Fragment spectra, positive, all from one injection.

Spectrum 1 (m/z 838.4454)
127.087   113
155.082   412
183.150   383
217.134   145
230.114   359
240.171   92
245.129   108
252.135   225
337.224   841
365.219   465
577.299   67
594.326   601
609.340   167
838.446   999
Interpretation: [M+H]+ of C41H59N9O10; a weak lead is CCC(C)C(NC(=O)C1CCCN1C(=O)CNC(=O)C1CCCN1C(=O)C(Cc1ccccc1)NC(=O)C1CCCN1)C(=O)N1CCCC1C(=O)NC(CC(N)=O)C(=O)O or something close to it. (p = 0.50). Retention time: 372 s.
Chance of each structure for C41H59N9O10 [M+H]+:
CCC(C)C(NC(=O)C1CCCN1C(=O)CNC(=O)C1CCCN1C(=O)C(Cc1ccccc1)NC(=O)C1CCCN1)C(=O)N1CCCC1C(=O)NC(CC(N)=O)C(=O)O, p=47%
CC(C)CC(NC(=O)C1CCCN1C(=O)CNC(=O)C1CCCN1C(=O)C(Cc1ccccc1)NC(=O)C1CCCN1)C(=O)N1CCCC1C(=O)NC(CC(N)=O)C(=O)O (in silico), p=5%
something else, p=48%
Annotated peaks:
m/z 127.087 C6H11N2O+
m/z 155.082 C7H11N2O2+
m/z 183.150 C10H19N2O+
m/z 217.134 C13H17N2O+
m/z 240.171 C12H22N3O2+
m/z 245.129 C14H17N2O2+
m/z 252.135 C12H18N3O3+
m/z 337.224 C17H29N4O3+
m/z 365.219 C19H25N8+
m/z 577.299 C31H45O10+
m/z 838.446 C41H60N9O10+ (precursor)

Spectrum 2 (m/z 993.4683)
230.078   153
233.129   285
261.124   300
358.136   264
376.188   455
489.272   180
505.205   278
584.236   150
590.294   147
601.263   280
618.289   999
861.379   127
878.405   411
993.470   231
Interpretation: C47H65N10O14+; most likely C47H64N10O14 as [M+H]+. No structure assigned. (p = 0.74). Retention time: 373 s.
Annotated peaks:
m/z 233.129 C13H17N2O2+
m/z 261.124 C14H17N2O3+
m/z 376.188 C20H22N7O+
m/z 993.470 C47H65N10O14+ (precursor)

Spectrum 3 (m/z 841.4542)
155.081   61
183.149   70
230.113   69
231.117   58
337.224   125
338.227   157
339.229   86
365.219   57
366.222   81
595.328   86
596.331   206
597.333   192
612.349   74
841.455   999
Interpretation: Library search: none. Formula: undetermined. Small ions: 155.081 C7H11N2O2+. Retention time: 374 s.

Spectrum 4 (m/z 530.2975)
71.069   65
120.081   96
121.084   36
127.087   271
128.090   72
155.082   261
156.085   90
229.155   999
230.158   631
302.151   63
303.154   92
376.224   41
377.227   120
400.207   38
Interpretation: [M+H]+ of C27H39N5O6; a weak lead is CCC(C)C(NC(=O)C1CCCN1C(=O)C(Cc1ccccc1)NC(=O)C1CCCN1C(=O)CN)C(=O)O or something close to it. Likely class: Polypeptides. (p = 0.52). Retention time: 376 s.
Chance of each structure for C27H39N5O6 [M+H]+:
CCC(C)C(NC(=O)C1CCCN1C(=O)C(Cc1ccccc1)NC(=O)C1CCCN1C(=O)CN)C(=O)O, p=30%
CC(C)CC(NC(=O)C1CCCN1C(=O)C(Cc1ccccc1)NC(=O)C1CCCN1C(=O)CN)C(=O)O, p=11%
something else, p=59%
Annotated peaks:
m/z 120.081 C8H10N+
m/z 127.087 C6H11N2O+
m/z 155.082 C7H11N2O2+
m/z 229.155 C11H21N2O3+

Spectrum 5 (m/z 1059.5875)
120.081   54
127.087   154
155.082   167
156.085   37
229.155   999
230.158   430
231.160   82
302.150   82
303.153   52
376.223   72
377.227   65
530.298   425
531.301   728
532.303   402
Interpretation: The ion is C54H79N10O12+. Retention time: 377 s.

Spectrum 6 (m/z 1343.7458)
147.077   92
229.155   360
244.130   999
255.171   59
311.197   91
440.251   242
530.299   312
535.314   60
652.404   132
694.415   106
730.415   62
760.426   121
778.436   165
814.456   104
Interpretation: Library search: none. Formula: undetermined. Small ions: 147.077 C5H11N2O3+. Retention time: 378 s.

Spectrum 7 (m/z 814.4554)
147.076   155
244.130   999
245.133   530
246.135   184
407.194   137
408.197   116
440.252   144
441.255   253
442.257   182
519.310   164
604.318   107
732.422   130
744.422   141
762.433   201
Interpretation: C37H64N7O13+; most likely C37H63N7O13 as [M+H]+. No structure assigned. This scan alone may not settle the call. (p = 0.73). Retention time: 379 s.
Annotated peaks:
m/z 147.076 C5H11N2O3+
m/z 245.133 C19H17+
m/z 408.197 C16H30N3O9+
m/z 441.255 C17H37N4O9+
m/z 604.318 C26H46N5O11+

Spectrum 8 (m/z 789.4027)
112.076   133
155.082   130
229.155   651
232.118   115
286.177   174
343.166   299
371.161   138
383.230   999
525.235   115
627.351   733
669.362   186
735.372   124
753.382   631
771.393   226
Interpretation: C38H57N6O12+; most likely C38H56N6O12 as [M+H]+. No structure assigned. (p = 0.89). Retention time: 383 s.
Annotated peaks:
m/z 112.076 C6H10NO+
m/z 155.082 C7H11N2O2+
m/z 229.155 C11H21N2O3+
m/z 371.161 C21H19N6O+
m/z 525.235 C27H33N4O7+
m/z 669.362 C36H51N3O9+•
m/z 735.372 C38H51N6O9+ (3 H2O lost)
m/z 753.382 C38H53N6O10+ (2 H2O lost)
m/z 771.393 C38H55N6O11+ (H2O lost)

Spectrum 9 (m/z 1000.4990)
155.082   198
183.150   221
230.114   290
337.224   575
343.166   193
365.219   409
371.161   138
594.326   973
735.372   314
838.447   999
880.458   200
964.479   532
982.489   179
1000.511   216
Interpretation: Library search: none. Formula: undetermined. Precursor loses H2O to 982.489, C6H10O5 to 838.447. Small ions: 155.082 C7H11N2O2+. Retention time: 384 s.

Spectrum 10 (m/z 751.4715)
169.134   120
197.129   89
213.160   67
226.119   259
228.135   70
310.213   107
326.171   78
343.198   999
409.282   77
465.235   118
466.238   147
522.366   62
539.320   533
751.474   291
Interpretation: C36H63N8O9+; most likely C36H62N8O9 as [M+H]+. No structure assigned. (p = 0.80). Retention time: 387 s.
Annotated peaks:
m/z 169.134 C9H17N2O+
m/z 197.129 C10H17N2O2+
m/z 213.160 C11H21N2O2+
m/z 226.119 C10H16N3O3+
m/z 228.135 C10H18N3O3+
m/z 310.213 C16H28N3O3+
m/z 465.235 C24H35NO8+•
m/z 466.238 C17H34N6O9+•
m/z 539.320 C29H47O9+
m/z 751.474 C36H63N8O9+ (precursor)

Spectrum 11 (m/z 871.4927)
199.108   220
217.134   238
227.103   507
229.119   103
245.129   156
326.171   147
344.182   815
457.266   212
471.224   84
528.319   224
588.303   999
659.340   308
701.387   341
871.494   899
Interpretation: C43H67N8O11+; most likely C43H66N8O11 as [M+H]+. No structure assigned. (p = 0.80). Retention time: 388 s.
Annotated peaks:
m/z 199.108 C9H15N2O3+
m/z 217.134 C13H17N2O+
m/z 245.129 C14H17N2O2+
m/z 588.303 C29H42N5O8+
m/z 871.494 C43H67N8O11+ (precursor)

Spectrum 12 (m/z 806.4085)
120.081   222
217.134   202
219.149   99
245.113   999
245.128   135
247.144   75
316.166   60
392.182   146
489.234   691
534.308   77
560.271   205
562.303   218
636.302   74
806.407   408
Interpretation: [M+H]+ of C41H55N7O10; a weak lead is CC(NC(=O)C(NC(=O)C(N)Cc1ccccc1)C(C)C)C(=O)N1CCCC1C(=O)NC(Cc1ccccc1)C(=O)N1CCCC1C(=O)NC(CCC(=O)O)C(=O)O or something close to it. Likely class: Carboxylic acids and derivatives. (p = 0.57). Retention time: 388 s.
Chance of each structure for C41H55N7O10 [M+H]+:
CC(NC(=O)C(NC(=O)C(N)Cc1ccccc1)C(C)C)C(=O)N1CCCC1C(=O)NC(Cc1ccccc1)C(=O)N1CCCC1C(=O)NC(CCC(=O)O)C(=O)O, p=57%
something else, p=43%
Annotated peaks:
m/z 120.081 C8H10N+
m/z 217.134 C13H17N2O+
m/z 219.149 C13H19N2O+
m/z 245.128 C14H17N2O2+
m/z 247.144 C14H19N2O2+
m/z 316.166 C17H22N3O3+
m/z 489.234 C24H33N4O7+
m/z 534.308 C30H40N5O4+
m/z 560.271 C27H38N5O8+
m/z 562.303 C31H40N5O5+
m/z 636.302 C33H42N5O8+ (C8H14N2O2 lost)
m/z 806.407 C41H56N7O10+ (precursor)

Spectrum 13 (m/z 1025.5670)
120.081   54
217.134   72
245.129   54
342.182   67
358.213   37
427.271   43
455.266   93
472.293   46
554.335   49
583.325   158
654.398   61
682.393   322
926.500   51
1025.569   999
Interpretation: Ion formula probably C50H77N10O13+. (p = 0.51). Retention time: 388 s.
Annotated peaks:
m/z 120.081 C8H10N+
m/z 217.134 C13H17N2O+
m/z 245.129 C14H17N2O2+
m/z 342.182 C19H24N3O3+
m/z 358.213 C20H28N3O3+
m/z 1025.569 C50H77N10O13+ (precursor)

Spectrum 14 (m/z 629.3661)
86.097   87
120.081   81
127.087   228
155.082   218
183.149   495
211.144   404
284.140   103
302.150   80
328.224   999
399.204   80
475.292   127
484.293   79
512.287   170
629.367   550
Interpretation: [M+H]+ of C32H48N6O7; a weak lead is CCC(C)C(NC(=O)C1CCCN1C(=O)C(Cc1ccccc1)NC(=O)C1CCCN1C(=O)CN)C(=O)NC(C(=O)O)C(C)C or something close to it. Likely class: Polypeptides. (p = 0.52). Retention time: 390 s.
Chance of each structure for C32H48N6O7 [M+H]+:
CCC(C)C(NC(=O)C1CCCN1C(=O)C(Cc1ccccc1)NC(=O)C1CCCN1C(=O)CN)C(=O)NC(C(=O)O)C(C)C, p=42%
CC(C)CC(NC(=O)C1CCCN1C(=O)C(Cc1ccccc1)NC(=O)C1CCCN1C(=O)CN)C(=O)NC(C(=O)O)C(C)C (in silico), p=7%
something else, p=51%
Annotated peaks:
m/z 86.097 C5H12N+
m/z 120.081 C8H10N+
m/z 127.087 C6H11N2O+
m/z 155.082 C7H11N2O2+
m/z 183.149 C10H19N2O+
m/z 211.144 C11H19N2O2+
m/z 284.140 C16H18N3O2+
m/z 302.150 C16H20N3O3+
m/z 328.224 C16H30N3O4+
m/z 629.367 C32H49N6O7+ (precursor)

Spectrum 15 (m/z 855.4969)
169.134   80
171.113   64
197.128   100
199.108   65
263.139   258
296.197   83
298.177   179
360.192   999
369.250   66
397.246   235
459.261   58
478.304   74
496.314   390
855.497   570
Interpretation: [M+H]+ of C43H66N8O10; a weak lead is CC(C)C(NC(=O)C(NC(=O)C1CCCN1C(=O)C(N)C(C)O)C(C)C)C(=O)NC(C(=O)N1CCCC1C(=O)N1CCCC1C(=O)NC(Cc1ccccc1)C(=O)O)C(C)C or something close to it. Likely class: Polypeptides. (p = 0.64). Retention time: 391 s.
Chance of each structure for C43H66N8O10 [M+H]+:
CC(C)C(NC(=O)C(NC(=O)C1CCCN1C(=O)C(N)C(C)O)C(C)C)C(=O)NC(C(=O)N1CCCC1C(=O)N1CCCC1C(=O)NC(Cc1ccccc1)C(=O)O)C(C)C, p=64%
something else, p=36%
Annotated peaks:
m/z 169.134 C9H17N2O+
m/z 171.113 C8H15N2O2+
m/z 197.128 C10H17N2O2+
m/z 199.108 C9H15N2O3+
m/z 263.139 C14H19N2O3+
m/z 296.197 C15H26N3O3+
m/z 369.250 C19H29N8+
m/z 397.246 C20H29N8O+
m/z 459.261 C25H31N8O+
m/z 855.497 C43H67N8O10+ (precursor)

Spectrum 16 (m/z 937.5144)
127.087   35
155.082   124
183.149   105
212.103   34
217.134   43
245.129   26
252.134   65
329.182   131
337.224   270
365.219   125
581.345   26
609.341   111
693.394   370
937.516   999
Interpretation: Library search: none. Formula: undetermined. Small ions: 155.082 C7H11N2O2+, 127.087 C6H11N2O+. Retention time: 391 s.

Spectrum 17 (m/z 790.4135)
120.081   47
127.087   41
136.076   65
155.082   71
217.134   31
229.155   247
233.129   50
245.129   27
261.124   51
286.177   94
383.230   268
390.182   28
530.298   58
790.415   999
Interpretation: Likely CCC(C)C(NC(=O)C1CCCN1C(=O)CNC(=O)C1CCCN1C(=O)C(Cc1ccccc1)NC(=O)C1CCCN1C(=O)C(N)Cc1ccc(O)cc1)C(=O)O or a close isomer (C41H55N7O9, [M+H]+). (p = 0.72). Retention time: 393 s.
Chance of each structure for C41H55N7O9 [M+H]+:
CCC(C)C(NC(=O)C1CCCN1C(=O)CNC(=O)C1CCCN1C(=O)C(Cc1ccccc1)NC(=O)C1CCCN1C(=O)C(N)Cc1ccc(O)cc1)C(=O)O, p=72%
something else, p=28%
Annotated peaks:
m/z 120.081 C8H10N+
m/z 127.087 C6H11N2O+
m/z 136.076 C8H10NO+
m/z 155.082 C7H11N2O2+
m/z 217.134 C13H17N2O+
m/z 229.155 C11H21N2O3+
m/z 233.129 C13H17N2O2+
m/z 245.129 C14H17N2O2+
m/z 261.124 C14H17N2O3+
m/z 383.230 C20H33NO6+•
m/z 390.182 C25H26O4+•
m/z 790.415 C41H56N7O9+ (precursor)

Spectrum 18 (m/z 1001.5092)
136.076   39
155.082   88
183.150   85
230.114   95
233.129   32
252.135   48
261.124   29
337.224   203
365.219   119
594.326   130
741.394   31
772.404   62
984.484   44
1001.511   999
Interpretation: [M+H]+ of C50H68N10O12; a weak lead is CCC(C)C(NC(=O)C1CCCN1C(=O)CNC(=O)C1CCCN1C(=O)C(Cc1ccccc1)NC(=O)C1CCCN1C(=O)C(N)Cc1ccc(O)cc1)C(=O)N1CCCC1C(=O)NC(CC(N)=O)C(=O)O or something close to it. Likely class: Carboxylic acids and derivatives. (p = 0.51). Retention time: 394 s.
Chance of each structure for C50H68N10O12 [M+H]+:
CCC(C)C(NC(=O)C1CCCN1C(=O)CNC(=O)C1CCCN1C(=O)C(Cc1ccccc1)NC(=O)C1CCCN1C(=O)C(N)Cc1ccc(O)cc1)C(=O)N1CCCC1C(=O)NC(CC(N)=O)C(=O)O, p=38%
something else, p=62%
Annotated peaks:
m/z 136.076 C8H10NO+
m/z 155.082 C7H11N2O2+
m/z 183.150 C10H19N2O+
m/z 233.129 C13H17N2O2+
m/z 252.135 C12H18N3O3+
m/z 261.124 C14H17N2O3+
m/z 337.224 C19H31NO4+•
m/z 365.219 C19H25N8+
m/z 594.326 C31H48NO10+
m/z 984.484 C50H66N9O12+ (NH3 lost)
m/z 1001.511 C50H69N10O12+ (precursor)

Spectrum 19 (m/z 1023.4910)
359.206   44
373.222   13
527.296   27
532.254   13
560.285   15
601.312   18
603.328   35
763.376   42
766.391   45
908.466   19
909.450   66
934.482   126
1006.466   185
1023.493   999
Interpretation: C50H68N10NaO12+; most likely C50H68N10O12 as [M+Na]+. No structure assigned. (p = 0.84). Retention time: 395 s.
Annotated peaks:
m/z 934.482 C50H64N9O9+ (H4NNaO3 lost)
m/z 1006.466 C50H65N9NaO12+ (NH3 lost)
m/z 1023.493 C50H68N10NaO12+ (precursor)

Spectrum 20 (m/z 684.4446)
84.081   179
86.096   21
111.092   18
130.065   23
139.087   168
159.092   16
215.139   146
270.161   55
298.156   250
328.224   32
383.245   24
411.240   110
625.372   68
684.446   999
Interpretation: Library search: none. Formula: undetermined. Small ions: 159.092 C10H11N2+, 139.087 C7H11N2O+, 130.065 C9H8N+, 111.092 C6H11N2+, 86.096 C5H12N+, 84.081 C5H10N+. Retention time: 396 s.

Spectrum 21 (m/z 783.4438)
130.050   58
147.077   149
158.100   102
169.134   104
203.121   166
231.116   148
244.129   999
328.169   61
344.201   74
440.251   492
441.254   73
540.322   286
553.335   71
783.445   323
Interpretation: C36H63N8O9S+; most likely C36H62N8O9S as [M+H]+. No structure assigned. (p = 0.72). Retention time: 397 s.
Annotated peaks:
m/z 130.050 C5H8NO3+
m/z 147.077 C5H11N2O3+
m/z 158.100 C8H16NS+
m/z 169.134 C9H17N2O+
m/z 203.121 C9H19N2OS+
m/z 440.251 C20H34N5O6+
m/z 783.445 C36H63N8O9S+ (precursor)

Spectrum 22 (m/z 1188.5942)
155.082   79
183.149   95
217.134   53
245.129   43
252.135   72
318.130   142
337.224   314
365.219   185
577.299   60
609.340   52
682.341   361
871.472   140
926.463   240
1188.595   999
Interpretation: C58H82N11O16+; most likely C58H81N11O16 as [M+H]+. No structure assigned. (p = 0.78). Retention time: 397 s.
Annotated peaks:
m/z 155.082 C7H11N2O2+
m/z 183.149 C10H19N2O+
m/z 217.134 C13H17N2O+
m/z 245.129 C14H17N2O2+
m/z 252.135 C12H18N3O3+
m/z 337.224 C17H29N4O3+
m/z 1188.595 C58H82N11O16+ (precursor)

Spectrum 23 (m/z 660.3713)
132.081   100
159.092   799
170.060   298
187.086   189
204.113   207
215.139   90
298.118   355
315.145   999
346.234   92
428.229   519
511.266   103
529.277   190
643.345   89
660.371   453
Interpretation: C32H50N7O8+; most likely C32H49N7O8 as [M+H]+. No structure assigned. (p = 0.88). Retention time: 398 s.
Annotated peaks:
m/z 132.081 C9H10N+
m/z 159.092 C10H11N2+
m/z 170.060 C11H8NO+
m/z 187.086 C11H11N2O+
m/z 204.113 C11H14N3O+
m/z 215.139 C10H19N2O3+
m/z 298.118 C16H16N3O3+
m/z 315.145 C16H19N4O3+
m/z 428.229 C22H30N5O4+
m/z 511.266 C26H35N6O5+ (C6H15NO3 lost)
m/z 529.277 C26H37N6O6+ (C6H13NO2 lost)
m/z 643.345 C32H47N6O8+ (NH3 lost)
m/z 660.371 C32H50N7O8+ (precursor)

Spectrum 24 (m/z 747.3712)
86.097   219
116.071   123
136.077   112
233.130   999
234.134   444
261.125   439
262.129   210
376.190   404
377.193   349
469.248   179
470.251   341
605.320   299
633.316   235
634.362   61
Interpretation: C39H51N6O9+; most likely C39H50N6O9 as [M+H]+. No structure assigned. Likely class: Polypeptides. (p = 0.93). Retention time: 400 s.
Annotated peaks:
m/z 86.097 C5H12N+
m/z 116.071 C5H10NO2+
m/z 261.125 C17H15N3+•
m/z 376.190 C24H26NO3+
m/z 377.193 C17H25N6O4+
m/z 469.248 C30H33N2O3+
m/z 605.320 C35H45N2O7+ (C4H6N4O2 lost)
m/z 633.316 C36H45N2O8+ (C3H6N4O lost)

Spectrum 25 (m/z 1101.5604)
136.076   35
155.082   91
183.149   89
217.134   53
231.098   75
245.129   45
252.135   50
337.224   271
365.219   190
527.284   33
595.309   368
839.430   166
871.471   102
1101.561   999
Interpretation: C55H77N10O14+; most likely C55H76N10O14 as [M+H]+. No structure assigned. (p = 0.80). Retention time: 400 s.
Annotated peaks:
m/z 136.076 C8H10NO+
m/z 155.082 C7H11N2O2+
m/z 183.149 C10H19N2O+
m/z 217.134 C13H17N2O+
m/z 245.129 C14H17N2O2+
m/z 252.135 C12H18N3O3+
m/z 337.224 C17H29N4O3+
m/z 365.219 C19H25N8+
m/z 1101.561 C55H77N10O14+ (precursor)

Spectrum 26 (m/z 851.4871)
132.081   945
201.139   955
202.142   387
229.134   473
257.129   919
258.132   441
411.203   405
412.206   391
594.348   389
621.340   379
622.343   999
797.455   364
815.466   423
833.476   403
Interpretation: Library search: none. Formula: undetermined. Precursor loses H2O to 833.476, 2 H2O to 815.466, 3 H2O to 797.455. Small ions: 132.081 C9H10N+. Retention time: 402 s.

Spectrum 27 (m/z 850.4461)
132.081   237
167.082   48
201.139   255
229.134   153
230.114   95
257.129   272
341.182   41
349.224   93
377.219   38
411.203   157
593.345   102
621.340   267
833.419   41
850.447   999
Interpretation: Ion formula probably C42H60N9O10+. (p = 0.59). Retention time: 402 s.
Annotated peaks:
m/z 132.081 C9H10N+
m/z 167.082 C8H11N2O2+
m/z 201.139 C13H17N2+
m/z 229.134 C14H17N2O+
m/z 257.129 C15H17N2O2+
m/z 833.419 C42H57N8O10+ (NH3 lost)
m/z 850.447 C42H60N9O10+ (precursor)

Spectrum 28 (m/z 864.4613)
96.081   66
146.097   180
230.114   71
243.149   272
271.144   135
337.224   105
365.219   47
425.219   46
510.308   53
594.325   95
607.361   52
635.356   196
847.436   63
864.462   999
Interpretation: Ion formula probably C43H62N9O10+. (p = 0.71). Retention time: 405 s.
Annotated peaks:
m/z 96.081 C6H10N+
m/z 146.097 C10H12N+
m/z 243.149 C15H19N2O+
m/z 271.144 C16H19N2O2+
m/z 337.224 C17H29N4O3+
m/z 847.436 C43H59N8O10+ (NH3 lost)
m/z 864.462 C43H62N9O10+ (precursor)

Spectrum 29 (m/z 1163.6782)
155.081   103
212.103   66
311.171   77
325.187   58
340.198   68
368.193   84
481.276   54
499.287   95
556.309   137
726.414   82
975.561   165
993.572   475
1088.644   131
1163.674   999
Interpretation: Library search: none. Formula: undetermined. Precursor loses C2H5NO2 to 1088.644. Small ions: 155.081 C7H11N2O2+. Retention time: 405 s.

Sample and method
MS platform: Orbitrap Fusion Lumos
Preparation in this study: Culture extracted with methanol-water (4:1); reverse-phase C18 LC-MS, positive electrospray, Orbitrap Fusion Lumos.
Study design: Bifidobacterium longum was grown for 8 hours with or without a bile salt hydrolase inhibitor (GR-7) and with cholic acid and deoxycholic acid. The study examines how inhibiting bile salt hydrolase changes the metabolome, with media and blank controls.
Run details: treatment: cholic acid and deoxycholic acid without GR-7; run type: medium control; material: culture; method: C18 reverse phase, positive ESI, Orbitrap Fusion Lumos; extract: methanol-water (4:1)
Title: Bile salt hydrolase Inhibitor (GR-7) and Cholic acid (CA)/Deoxycholic Acid (DCA) treated Bifidobacterium Samples
Tags: Bifidobacterium, Bile Acids, GR-7
